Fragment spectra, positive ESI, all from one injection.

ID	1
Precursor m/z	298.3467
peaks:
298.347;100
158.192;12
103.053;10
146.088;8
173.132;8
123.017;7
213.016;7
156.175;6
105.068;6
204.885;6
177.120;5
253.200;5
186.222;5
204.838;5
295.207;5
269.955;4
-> Ion formula probably C20H44N+. Retention 381 s.

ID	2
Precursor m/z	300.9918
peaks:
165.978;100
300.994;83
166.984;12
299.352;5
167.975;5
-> Likely formula C14H8N2S3 ([M+H]+, ion C14H9N2S3+). This scan alone may not settle the call. Retention 383 s.

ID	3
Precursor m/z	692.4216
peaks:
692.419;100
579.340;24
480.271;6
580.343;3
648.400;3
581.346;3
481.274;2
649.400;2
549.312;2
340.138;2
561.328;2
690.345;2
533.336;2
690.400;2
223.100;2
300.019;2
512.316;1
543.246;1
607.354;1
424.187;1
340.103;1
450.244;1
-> Ion formula probably C33H59N5NaO9+. Another ion of the same compound would help confirm this. Retention 387 s.

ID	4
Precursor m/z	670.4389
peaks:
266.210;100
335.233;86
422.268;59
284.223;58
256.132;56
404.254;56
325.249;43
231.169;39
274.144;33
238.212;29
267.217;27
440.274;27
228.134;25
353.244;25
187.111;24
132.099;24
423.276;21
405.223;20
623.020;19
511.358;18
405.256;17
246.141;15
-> Likely formula C33H59N5O9 ([M+H]+, ion C33H60N5O9+). Retention 389 s.
Ranked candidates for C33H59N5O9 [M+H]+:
Stephensiolide I, CCCCCCCCCCCC(=O)NC1C(=O)NC(CO)C(=O)NC(CO)C(=O)NC(C(C)C)C(=O)NC(C(C)CC)C(=O)OC1C, p=0.38
something else, p=0.62

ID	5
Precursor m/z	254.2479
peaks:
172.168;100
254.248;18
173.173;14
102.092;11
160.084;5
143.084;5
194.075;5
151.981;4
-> Ion formula C16H32NO+; adduct and structure open. This scan alone may not settle the call. Retention 392 s.
Ranked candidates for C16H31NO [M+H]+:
N-cyclohexyldecanamide, CCCCCCCCCC(=O)NC1CCCCC1, p=0.18
something else, p=0.82

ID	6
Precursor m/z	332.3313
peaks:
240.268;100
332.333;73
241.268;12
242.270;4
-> Likely Benzyl-dimethyl-tetradecylammonium, CCCCCCCCCCCCCC[N+](C)(C)Cc1ccccc1 or a close isomer (C23H42N, [M]+). Likely class: Benzene and substituted derivatives. This scan alone may not settle the call. Retention 396 s.
Ranked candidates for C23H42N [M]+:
Benzyl-dimethyl-tetradecylammonium, CCCCCCCCCCCCCC[N+](C)(C)Cc1ccccc1, p=0.35
something else, p=0.65

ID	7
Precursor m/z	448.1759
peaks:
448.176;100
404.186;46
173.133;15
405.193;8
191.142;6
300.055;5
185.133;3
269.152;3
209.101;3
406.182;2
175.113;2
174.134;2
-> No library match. Formula: undetermined. Mass differences fit CO2 to 404.186. By mass alone: 173.133 C13H17+. Retention 399 s.

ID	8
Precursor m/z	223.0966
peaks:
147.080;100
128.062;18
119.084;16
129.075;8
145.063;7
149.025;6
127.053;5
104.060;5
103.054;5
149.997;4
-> Likely formula C12H14O4 ([M+H]+, ion C12H15O4+). Retention 406 s.

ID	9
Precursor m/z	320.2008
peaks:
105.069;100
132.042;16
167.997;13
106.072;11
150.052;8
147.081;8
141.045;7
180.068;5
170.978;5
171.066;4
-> Ion formula probably C22H26NO+. This scan alone may not settle the call. Retention 407 s.

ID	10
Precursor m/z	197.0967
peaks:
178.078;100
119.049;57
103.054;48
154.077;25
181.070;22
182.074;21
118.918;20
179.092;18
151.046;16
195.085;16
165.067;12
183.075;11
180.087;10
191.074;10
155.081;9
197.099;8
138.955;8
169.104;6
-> Likely formula C14H12O ([M+H]+, ion C14H13O+). Retention 408 s.
Ranked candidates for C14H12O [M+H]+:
stilben-4-ol, Oc1ccc(C=Cc2ccccc2)cc1, p=0.38
6-(1-phenylethylidene)cyclohexa-2,4-dien-1-one, CC(=C1C=CC=CC1=O)c1ccccc1, p=0.04
something else, p=0.58

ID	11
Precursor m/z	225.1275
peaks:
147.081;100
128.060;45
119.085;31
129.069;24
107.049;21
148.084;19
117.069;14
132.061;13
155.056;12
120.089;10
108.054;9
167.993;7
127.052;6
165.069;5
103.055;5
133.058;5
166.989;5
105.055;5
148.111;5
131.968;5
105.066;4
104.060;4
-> Ion formula probably C16H17O+. This spectrum alone may not be enough to confirm it. Retention 409 s.

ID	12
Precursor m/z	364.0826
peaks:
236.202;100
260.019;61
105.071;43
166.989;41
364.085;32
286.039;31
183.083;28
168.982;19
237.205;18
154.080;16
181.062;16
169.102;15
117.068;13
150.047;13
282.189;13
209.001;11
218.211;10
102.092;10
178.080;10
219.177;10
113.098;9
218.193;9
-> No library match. Formula: undetermined. By mass alone: 105.071 C8H9+, 102.092 C5H12NO+. Retention 409 s.

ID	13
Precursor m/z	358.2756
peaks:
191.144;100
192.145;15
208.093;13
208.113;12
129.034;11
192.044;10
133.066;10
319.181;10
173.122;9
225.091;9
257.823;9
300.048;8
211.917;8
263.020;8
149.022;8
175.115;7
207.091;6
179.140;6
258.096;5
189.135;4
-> Ion formula probably C23H36NO2+. This scan alone may not settle the call. Retention 411 s.

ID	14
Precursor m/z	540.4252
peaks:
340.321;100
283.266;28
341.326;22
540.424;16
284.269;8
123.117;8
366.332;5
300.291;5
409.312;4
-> Likely formula C31H57NO6 ([M+H]+, ion C31H58NO6+). Retention 413 s.
Ranked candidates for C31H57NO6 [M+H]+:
CCCCCCCCCCCCCCCC(=O)OCCN1C(C)(C)CC(OC(=O)CCC(=O)O)CC1(C)C (in silico), p=0.23
something else, p=0.77

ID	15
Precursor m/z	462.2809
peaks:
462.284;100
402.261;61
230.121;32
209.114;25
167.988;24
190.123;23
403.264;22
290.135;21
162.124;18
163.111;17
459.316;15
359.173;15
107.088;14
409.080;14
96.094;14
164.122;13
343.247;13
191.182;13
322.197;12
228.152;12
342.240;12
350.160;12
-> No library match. Formula: undetermined. Mass differences fit C2H4O2 to 402.261. Retention 420 s.

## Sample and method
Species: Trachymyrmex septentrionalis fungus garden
Mass spectrometer: maXis
Preparation in this study: Fungus gardens extracted with dichloromethane:methanol 2:1; UltiMate 3000 UPLC, Kinetex C18 1.7 um 50x2.1 mm column, maXis Q-TOF, ESI positive.
Run details: extract: dichloromethane-methanol 2:1; latitude and longitude as deposited: 34.58 N, 78.45 W; method: reverse phase C18, ESI positive, maXis Q-TOF; material: fungus garden
Study: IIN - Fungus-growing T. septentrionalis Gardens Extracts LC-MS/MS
